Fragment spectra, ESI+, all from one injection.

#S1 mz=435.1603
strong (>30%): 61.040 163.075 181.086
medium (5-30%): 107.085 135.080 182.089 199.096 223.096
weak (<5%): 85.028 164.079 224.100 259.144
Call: Tentative formulas, best first: C17H27N2O11+, score 0.73. Top candidate: [M+H]+ of C17H26N2O11. Under C17H27N2O11+: assigned ions: 199.096 C10H15O4+, 181.086 C10H13O3+, 163.075 C10H11O2+. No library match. Observed at 174 s.

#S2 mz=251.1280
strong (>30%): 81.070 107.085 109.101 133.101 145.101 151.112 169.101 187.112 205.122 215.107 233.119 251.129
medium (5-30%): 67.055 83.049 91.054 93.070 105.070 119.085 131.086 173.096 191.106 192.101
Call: Losses from the precursor: H2O to 233.119, 2 H2O to 215.107, CH2O2 to 205.122, CH2O2 + H2O to 187.112. Likely formula C14H18O4 ([M+H]+, ion C14H19O4+). A better scan would help confirm this. (p = 0.71). Observed at 164 s.

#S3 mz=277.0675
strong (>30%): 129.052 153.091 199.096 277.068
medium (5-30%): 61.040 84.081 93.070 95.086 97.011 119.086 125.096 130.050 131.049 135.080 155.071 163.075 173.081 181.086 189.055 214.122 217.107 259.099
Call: Best ion formula, uncertain: C12H14NaO6+. Another ion of the same compound would help confirm this. (p = 0.52). Observed at 160 s.

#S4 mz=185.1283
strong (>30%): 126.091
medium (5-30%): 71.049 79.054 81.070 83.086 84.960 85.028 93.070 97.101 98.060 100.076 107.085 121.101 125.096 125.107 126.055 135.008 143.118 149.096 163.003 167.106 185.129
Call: Losses from the precursor: C2H2O to 143.118, C2H4O2 to 125.107. Fragments: 143.118 C7H15N2O+, 126.091 C7H12NO+, 125.107 C7H13N2+, 107.085 C8H11+. [M+H]+ of C9H16N2O2; a weak lead is N-[3-(2-oxopyrrolidin-1-yl)propyl]acetamide, CC(=O)NCCCN1CCCC1=O or something close to it. (p = 0.51). Observed at 160 s.
Structure candidates for C9H16N2O2 [M+H]+, most likely first: N-[3-(2-oxopyrrolidin-1-yl)propyl]acetamide, CC(=O)NCCCN1CCCC1=O (43%); other (57%)

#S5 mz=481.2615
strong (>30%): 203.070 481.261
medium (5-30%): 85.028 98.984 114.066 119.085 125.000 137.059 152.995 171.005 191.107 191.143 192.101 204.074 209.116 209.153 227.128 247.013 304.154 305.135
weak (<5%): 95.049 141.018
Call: Small ions: 119.085 C9H11+, 114.066 C4H8N3O+, 85.028 C4H5O2+. No formula scored well. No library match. Observed at 165 s.

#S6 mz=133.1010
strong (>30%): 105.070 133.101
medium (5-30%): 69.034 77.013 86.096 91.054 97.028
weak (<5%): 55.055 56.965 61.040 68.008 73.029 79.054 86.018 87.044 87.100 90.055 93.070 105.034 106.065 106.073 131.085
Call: Losses from the precursor: C2H4 to 105.070, C3H6 to 91.054. Small ions: 131.085 C10H11+, 105.070 C8H9+, 91.054 C7H7+. Commonly read as 91.054 (benzyl or tropylium), though other structures fit. No formula scored well. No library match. Observed at 175 s.

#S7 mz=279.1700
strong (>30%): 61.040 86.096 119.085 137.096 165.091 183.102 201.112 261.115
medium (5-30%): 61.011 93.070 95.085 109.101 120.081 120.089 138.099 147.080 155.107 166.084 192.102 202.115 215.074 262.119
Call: [M+H]+ of C15H22N2O3; probably H-Leu-Phe-OH, CC(C)CC(N)C(=O)NC(Cc1ccccc1)C(=O)O or a near isomer. Class: Carboxylic acids and derivatives. A better scan would help confirm this. (p = 0.76). Observed at 162 s.
Structure candidates for C15H22N2O3 [M+H]+, most likely first: H-Leu-Phe-OH, CC(C)CC(N)C(=O)NC(Cc1ccccc1)C(=O)O (47%); H-Ile-Phe, CCC(C)C(N)C(=O)NC(Cc1ccccc1)C(=O)O (7%); other (46%)

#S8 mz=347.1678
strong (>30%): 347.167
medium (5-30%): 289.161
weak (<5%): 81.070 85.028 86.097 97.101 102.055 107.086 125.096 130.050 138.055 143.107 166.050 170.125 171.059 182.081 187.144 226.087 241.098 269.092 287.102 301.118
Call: Small ions: 97.101 C7H13+, 86.097 C5H12N+, 85.028 C4H5O2+. Commonly read as 86.097 (leucine or isoleucine immonium), though other structures fit. No formula scored well. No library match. Observed at 160 s.

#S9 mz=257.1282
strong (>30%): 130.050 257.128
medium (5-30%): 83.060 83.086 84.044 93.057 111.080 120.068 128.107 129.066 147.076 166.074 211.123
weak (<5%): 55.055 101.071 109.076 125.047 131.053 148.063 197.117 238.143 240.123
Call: Assigned ions: 129.066 C5H9N2O2+, 111.080 C7H11O+, 84.044 C4H6NO+, 83.086 C6H11+. Best ion formula, uncertain: C15H17N2O2+. Observed at 163 s.

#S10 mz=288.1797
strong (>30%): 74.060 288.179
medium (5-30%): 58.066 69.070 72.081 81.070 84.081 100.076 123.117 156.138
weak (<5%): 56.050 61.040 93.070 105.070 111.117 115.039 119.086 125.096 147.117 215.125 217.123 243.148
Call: Losses from the precursor: C5H8O4 to 156.138. Fragments: 156.138 C9H18NO+, 100.076 C5H10NO+, 74.060 C3H8NO+. Best ion formula, uncertain: C14H26NO5+. (p = 0.78). Observed at 168 s.

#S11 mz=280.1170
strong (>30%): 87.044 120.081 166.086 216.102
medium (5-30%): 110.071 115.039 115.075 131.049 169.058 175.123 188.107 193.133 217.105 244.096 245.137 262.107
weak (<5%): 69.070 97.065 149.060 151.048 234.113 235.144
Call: Losses from the precursor: 2 H2O to 244.096, CH2O2 + H2O to 216.102. Fragments: 216.102 C13H14NO2+, 166.086 C9H12NO2+, 120.081 C8H10N+, 87.044 C4H7O2+. [M+H]+ of C14H17NO5; best candidate, uncertain: 5-[[(1S)-1-carboxy-2-phenylethyl]amino]-5-oxopentanoic acid, O=C(O)CCCC(=O)NC(Cc1ccccc1)C(=O)O. (p = 0.60). Observed at 173 s.
Structure candidates for C14H17NO5 [M+H]+, most likely first: 5-[[(1S)-1-carboxy-2-phenylethyl]amino]-5-oxopentanoic acid, O=C(O)CCCC(=O)NC(Cc1ccccc1)C(=O)O (60%); other (40%)

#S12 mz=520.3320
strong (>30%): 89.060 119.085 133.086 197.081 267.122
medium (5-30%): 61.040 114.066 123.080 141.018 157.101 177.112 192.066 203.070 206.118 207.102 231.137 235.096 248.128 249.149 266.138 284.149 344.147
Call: Fragment formulas: 197.081 C10H13O4+, 119.085 C9H11+. [M+NH4]+ of C22H46O12; best candidate, uncertain: undecaethylene glycol, OCCOCCOCCOCCOCCOCCOCCOCCOCCOCCOCCO. (p = 0.58). Observed at 173 s.
Structure candidates for C22H46O12 [M+NH4]+, most likely first: undecaethylene glycol, OCCOCCOCCOCCOCCOCCOCCOCCOCCOCCOCCO (58%); other (42%)

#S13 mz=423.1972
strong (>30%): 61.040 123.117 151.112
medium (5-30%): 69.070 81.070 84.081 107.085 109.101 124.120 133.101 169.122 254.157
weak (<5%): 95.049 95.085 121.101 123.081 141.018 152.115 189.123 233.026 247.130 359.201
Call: Small ions: 169.122 C10H17O2+, 151.112 C10H15O+, 123.117 C9H15+. Tentative formulas, best first: C17H31N2O10+, score 0.52. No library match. Observed at 169 s.

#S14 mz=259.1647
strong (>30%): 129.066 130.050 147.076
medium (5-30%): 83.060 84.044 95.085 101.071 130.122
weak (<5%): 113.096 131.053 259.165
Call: Losses from the precursor: C5H7NO3 to 130.122. Main product ions: 147.076 C5H11N2O3+, 130.050 C5H8NO3+, 129.066 C5H9N2O2+, 95.085 C7H11+, 84.044 C4H6NO+, 83.060 C4H7N2+. [M+H]+ of C12H22N2O4; a weak lead is 4-methylhexanoylglutamine, CCC(C)CCC(=O)NC(CCC(N)=O)C(=O)O or something close to it. (p = 0.53). Observed at 172 s.
Structure candidates for C12H22N2O4 [M+H]+, most likely first: Gln-C7:0, CCCCCCC(=O)NC(CCC(N)=O)C(=O)O (30%); 4-methylhexanoylglutamine, CCC(C)CCC(=O)NC(CCC(N)=O)C(=O)O (14%); CC(C)CCCC(=O)NC(CCC(N)=O)C(=O)O (in silico) (4%); other (52%)

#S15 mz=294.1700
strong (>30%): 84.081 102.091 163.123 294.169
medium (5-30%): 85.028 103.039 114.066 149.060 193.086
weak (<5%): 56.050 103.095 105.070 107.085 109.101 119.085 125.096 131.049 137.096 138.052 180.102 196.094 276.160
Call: Composition C16H24NO4+; not identified further. A better scan would help confirm this. (p = 0.92). Observed at 168 s.

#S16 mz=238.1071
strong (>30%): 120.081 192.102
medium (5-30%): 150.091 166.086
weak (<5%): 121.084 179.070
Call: Losses from the precursor: CH2O2 to 192.102. Peaks explained: 192.102 C11H14NO2+, 150.091 C9H12NO+, 120.081 C8H10N+. Likely formula C12H15NO4 ([M+H]+, ion C12H16NO4+). Class: Carboxylic acids and derivatives. (p = 0.98). Observed at 168 s.
Structure candidates for C12H15NO4 [M+H]+, most likely first: N-lactoyl-phenylalanine, CC(O)C(=O)NC(Cc1ccccc1)C(=O)O (21%); other (79%)

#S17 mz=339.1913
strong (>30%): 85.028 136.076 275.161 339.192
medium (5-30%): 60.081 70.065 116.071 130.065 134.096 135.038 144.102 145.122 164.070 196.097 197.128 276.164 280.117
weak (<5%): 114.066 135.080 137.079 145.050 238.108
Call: Losses from the precursor: C3H9N to 280.117. Small ions: 136.076 C8H10NO+, 116.071 C5H10NO2+, 85.028 C4H5O2+. Commonly read as 136.076 (tyrosine immonium), 85.028 (the acylcarnitine marker), though other structures fit. No formula scored well. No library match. Observed at 163 s.

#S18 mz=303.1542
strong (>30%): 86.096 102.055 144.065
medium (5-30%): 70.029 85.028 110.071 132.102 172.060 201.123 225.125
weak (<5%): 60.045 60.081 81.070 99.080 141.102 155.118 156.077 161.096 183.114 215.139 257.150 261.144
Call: Fragment formulas: 172.060 C7H10NO4+, 144.065 C6H10NO3+, 102.055 C4H8NO2+, 86.096 C5H12N+. Likely formula C13H22N2O6 ([M+H]+, ion C13H23N2O6+). (p = 0.90). Observed at 161 s.

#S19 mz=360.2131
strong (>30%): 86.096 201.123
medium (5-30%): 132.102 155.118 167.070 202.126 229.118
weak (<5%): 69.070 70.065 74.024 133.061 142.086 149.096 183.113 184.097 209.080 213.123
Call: Fragments: 229.118 C10H17N2O4+, 201.123 C9H17N2O3+, 167.070 C9H11O3+, 155.118 C8H15N2O+, 132.102 C6H14NO2+, 86.096 C5H12N+. [M+H]+ of C16H29N3O6; a weak lead is Asp-Ile-Ile, CCC(C)C(NC(=O)C(NC(=O)C(N)CC(=O)O)C(C)CC)C(=O)O or something close to it. (p = 0.51). Observed at 166 s.

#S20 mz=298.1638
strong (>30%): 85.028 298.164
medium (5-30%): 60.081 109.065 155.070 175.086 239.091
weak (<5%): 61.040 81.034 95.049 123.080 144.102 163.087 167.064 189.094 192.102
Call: Best ion formula, uncertain: C15H24NO5+. Another ion of the same compound would help confirm this. (p = 0.89). Observed at 168 s.

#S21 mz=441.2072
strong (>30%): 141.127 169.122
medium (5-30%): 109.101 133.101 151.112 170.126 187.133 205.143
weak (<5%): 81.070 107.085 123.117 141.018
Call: Small ions: 169.122 C10H17O2+, 141.127 C9H17O+, 133.101 C10H13+. No formula scored well. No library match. Observed at 174 s.

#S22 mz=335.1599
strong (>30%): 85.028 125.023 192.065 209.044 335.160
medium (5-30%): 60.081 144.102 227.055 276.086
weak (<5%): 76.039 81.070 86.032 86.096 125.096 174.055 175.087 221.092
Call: Losses from the precursor: C3H9N to 276.086. Peaks explained: 276.086 C14H14NO5+, 209.044 C10H9O5+, 192.065 C10H10NO3+, 125.023 C6H5O3+, 85.028 C4H5O2+, 60.081 C3H10N+. Likely formula C17H22N2O5 ([M+H]+, ion C17H23N2O5+). (p = 0.75). Observed at 165 s.

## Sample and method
Sample origin: Homo sapiens
MS platform: Q Exactive
Preparation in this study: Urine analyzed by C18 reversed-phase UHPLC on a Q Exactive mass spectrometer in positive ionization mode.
Clinical group: type 1 diabetes
Method: C18 RP-UHPLC positive mode, Q Exactive
Material: urine
Project: SEED Grants - - Urine
MassIVE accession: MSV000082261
